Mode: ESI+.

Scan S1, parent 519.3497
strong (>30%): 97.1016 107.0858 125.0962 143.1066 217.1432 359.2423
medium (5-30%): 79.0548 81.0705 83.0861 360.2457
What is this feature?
Tentative composition C27H51O9+. Elutes at 4.6 min.
Assigned peaks: m/z 79.0548 C6H7+ | m/z 81.0705 C6H9+ | m/z 83.0861 C6H11+ | m/z 97.1016 C7H13+ | m/z 107.0858 C8H11+ | m/z 125.0962 C8H13O+ | m/z 143.1066 C8H15O2+ | m/z 217.1432 C11H21O4+ | m/z 359.2423 C19H35O6+

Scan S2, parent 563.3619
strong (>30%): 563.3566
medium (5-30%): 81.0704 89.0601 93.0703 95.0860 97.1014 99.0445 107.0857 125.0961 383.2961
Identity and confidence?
Small ions: 125.0961 C8H13O+, 107.0857 C8H11+, 99.0445 C5H7O2+, 97.1014 C7H13+, 95.0860 C7H11+, 93.0703 C7H9+, 89.0601 C4H9O2+, 81.0704 C6H9+. Elutes at 4.6 min.

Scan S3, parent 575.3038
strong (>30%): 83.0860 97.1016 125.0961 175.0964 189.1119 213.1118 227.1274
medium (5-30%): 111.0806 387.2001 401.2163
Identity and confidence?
Tentative composition C28H47O12+. Elutes at 4.6 min.
Assigned peaks: m/z 83.0860 C6H11+ | m/z 97.1016 C7H13+ | m/z 111.0806 C7H11O+ | m/z 125.0961 C8H13O+ | m/z 175.0964 C8H15O4+ | m/z 189.1119 C9H17O4+ | m/z 213.1118 C11H17O4+ | m/z 227.1274 C12H19O4+ | m/z 387.2001 C19H31O8+ | m/z 401.2163 C20H33O8+

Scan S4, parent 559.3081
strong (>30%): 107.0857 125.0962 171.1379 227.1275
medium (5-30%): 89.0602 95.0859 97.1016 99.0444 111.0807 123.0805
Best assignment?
Small ions: 125.0962 C8H13O+, 111.0807 C7H11O+, 107.0857 C8H11+, 99.0444 C5H7O2+, 97.1016 C7H13+, 95.0859 C7H11+, 89.0602 C4H9O2+. Tentative formulas, best first: C26H48NaO11+ (score 0.11, explains 95%). Elutes at 4.6 min.

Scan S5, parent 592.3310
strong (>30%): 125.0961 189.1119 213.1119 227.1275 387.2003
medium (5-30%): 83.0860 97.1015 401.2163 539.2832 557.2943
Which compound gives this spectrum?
Tentative composition C28H50NO12+. Elutes at 4.6 min.
Assigned peaks: m/z 83.0860 C6H11+ | m/z 97.1015 C7H13+ | m/z 125.0961 C8H13O+ | m/z 189.1119 C9H17O4+ | m/z 213.1119 C11H17O4+ | m/z 227.1275 C12H19O4+ | m/z 387.2003 C19H31O8+ | m/z 401.2163 C20H33O8+ | m/z 557.2943 C28H45O11+ (loss of H2O + NH3)

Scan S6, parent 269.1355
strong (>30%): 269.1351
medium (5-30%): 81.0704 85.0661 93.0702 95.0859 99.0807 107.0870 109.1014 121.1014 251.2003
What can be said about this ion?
Tentative composition C12H22NaO5+. Elutes at 4.6 min.

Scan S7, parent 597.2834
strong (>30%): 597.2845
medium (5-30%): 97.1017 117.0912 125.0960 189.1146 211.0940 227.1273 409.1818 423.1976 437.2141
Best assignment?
Small ions: 117.0912 C6H13O2+, 97.1017 C7H13+. Elutes at 4.6 min.

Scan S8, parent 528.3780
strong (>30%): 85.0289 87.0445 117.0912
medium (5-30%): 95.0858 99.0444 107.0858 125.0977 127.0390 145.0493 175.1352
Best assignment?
Small ions: 127.0390 C6H7O3+, 117.0912 C6H13O2+, 107.0858 C8H11+, 99.0444 C5H7O2+, 95.0858 C7H11+, 87.0445 C4H7O2+, 85.0289 C4H5O2+. Tentative formulas, best first: C31H50N3O4+ (score 0.09, explains 81%). Elutes at 4.6 min.

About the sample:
Source given for the study: Bike
Mass spectrometer: Q Exactive
Preparation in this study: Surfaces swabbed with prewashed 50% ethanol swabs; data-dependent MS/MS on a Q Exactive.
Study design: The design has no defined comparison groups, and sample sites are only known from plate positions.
Extract: 50% ethanol swab
Setting: bike and helmet surfaces
Material: swab of bike, helmet or lock surface
Data set: Wide MS Course Human Habitat Group 1
